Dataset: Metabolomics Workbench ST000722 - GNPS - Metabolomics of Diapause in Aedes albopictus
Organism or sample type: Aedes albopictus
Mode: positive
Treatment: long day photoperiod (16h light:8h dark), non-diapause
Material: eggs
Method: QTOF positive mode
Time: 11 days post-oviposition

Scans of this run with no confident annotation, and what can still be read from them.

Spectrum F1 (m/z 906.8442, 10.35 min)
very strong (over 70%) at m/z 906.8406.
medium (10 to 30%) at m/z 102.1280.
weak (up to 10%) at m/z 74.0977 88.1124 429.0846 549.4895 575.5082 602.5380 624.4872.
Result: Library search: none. No confident formula. By mass alone: 102.1280 C6H16N+, 88.1124 C5H14N+.

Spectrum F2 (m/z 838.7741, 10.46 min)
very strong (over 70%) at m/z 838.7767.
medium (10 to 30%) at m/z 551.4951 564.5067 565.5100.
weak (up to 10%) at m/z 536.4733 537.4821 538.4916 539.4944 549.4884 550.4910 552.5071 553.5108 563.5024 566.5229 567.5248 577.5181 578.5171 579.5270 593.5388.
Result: Best ion formula, uncertain: C52H102NO6+. The selected precursor is its M+2 isotope peak. Confidence 0.57.

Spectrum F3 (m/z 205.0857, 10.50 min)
very strong (over 70%) at m/z 149.0235 [C8H5O3+ (C4H8 lost)].
medium (10 to 30%) at m/z 121.0303 170.9707.
weak (up to 10%) at m/z 163.9652 205.0858 [C12H13O3+ precursor].
Result: Likely Monobutyl phthalate, CCCCOC(=O)c1ccccc1C(=O)O or a close isomer (C12H14O4, [M+H-H2O]+). Confidence 0.82.
Possible structures for C12H14O4 [M+H-H2O]+ (probability): 0.39 Monobutyl phthalate, CCCCOC(=O)c1ccccc1C(=O)O; 0.61 other

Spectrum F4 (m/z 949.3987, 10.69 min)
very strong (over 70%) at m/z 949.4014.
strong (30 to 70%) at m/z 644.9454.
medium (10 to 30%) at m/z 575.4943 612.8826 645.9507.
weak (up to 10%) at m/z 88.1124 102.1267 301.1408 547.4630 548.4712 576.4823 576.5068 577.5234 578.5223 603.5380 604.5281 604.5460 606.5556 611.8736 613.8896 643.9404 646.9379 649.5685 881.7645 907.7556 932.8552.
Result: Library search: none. No confident formula. By mass alone: 102.1267 C6H16N+, 88.1124 C5H14N+.

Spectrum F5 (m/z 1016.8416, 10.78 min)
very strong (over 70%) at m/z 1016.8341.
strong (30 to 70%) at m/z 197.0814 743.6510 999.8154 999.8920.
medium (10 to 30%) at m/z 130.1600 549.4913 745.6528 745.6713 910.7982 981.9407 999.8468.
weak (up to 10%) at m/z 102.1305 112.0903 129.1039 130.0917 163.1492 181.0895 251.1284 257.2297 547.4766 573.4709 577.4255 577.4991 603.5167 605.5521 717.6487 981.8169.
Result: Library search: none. No confident formula. Precursor loses NH3 to 999.8154. By mass alone: 163.1492 C12H19+, 130.1600 C8H20N+.

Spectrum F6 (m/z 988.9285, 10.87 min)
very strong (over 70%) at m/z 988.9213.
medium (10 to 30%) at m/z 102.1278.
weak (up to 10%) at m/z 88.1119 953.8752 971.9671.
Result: Best ion formula, uncertain: C63H122NO6+. Confidence 0.64.

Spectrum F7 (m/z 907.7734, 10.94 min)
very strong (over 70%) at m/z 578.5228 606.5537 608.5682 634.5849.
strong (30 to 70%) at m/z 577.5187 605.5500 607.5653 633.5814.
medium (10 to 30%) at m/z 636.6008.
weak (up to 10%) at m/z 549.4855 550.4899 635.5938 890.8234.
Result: Best ion formula, uncertain: C57H104NaO6+. This spectrum alone may not be enough to confirm it. Confidence 0.51.

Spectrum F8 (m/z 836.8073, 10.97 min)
very strong (over 70%) at m/z 565.5552 836.7986.
strong (30 to 70%) at m/z 563.5391.
medium (10 to 30%) at m/z 549.4918 819.7833.
Result: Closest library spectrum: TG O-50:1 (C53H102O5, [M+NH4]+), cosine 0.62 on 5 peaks; too weak to name it. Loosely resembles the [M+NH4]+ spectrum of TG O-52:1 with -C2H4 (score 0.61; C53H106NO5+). No confident formula. Precursor loses NH3 to 819.7833.
